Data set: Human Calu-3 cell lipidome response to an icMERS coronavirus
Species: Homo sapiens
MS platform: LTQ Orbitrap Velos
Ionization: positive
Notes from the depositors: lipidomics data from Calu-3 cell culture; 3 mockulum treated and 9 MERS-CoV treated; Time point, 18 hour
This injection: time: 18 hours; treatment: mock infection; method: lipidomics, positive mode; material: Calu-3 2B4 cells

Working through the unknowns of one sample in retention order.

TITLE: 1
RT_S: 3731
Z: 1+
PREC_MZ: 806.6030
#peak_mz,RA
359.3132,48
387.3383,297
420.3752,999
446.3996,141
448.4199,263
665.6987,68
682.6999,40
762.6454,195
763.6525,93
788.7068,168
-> Ion formula C47H85NO7P+; adduct and structure open. This scan alone may not settle the call. Confidence 0.97.
Annotated peaks: 359.3132 = C21H43O4+ | 446.3996 = C29H52NO2+

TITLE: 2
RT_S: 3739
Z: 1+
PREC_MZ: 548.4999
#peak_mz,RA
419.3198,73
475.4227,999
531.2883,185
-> Ion formula C35H66NO3+; adduct and structure open. This scan alone may not settle the call. Some main peaks are unassigned, so the spectrum may be mixed.

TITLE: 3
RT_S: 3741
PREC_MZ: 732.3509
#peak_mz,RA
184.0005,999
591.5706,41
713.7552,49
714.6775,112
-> Formula candidates: C36H55NNaO13+ (55% of fragment height).
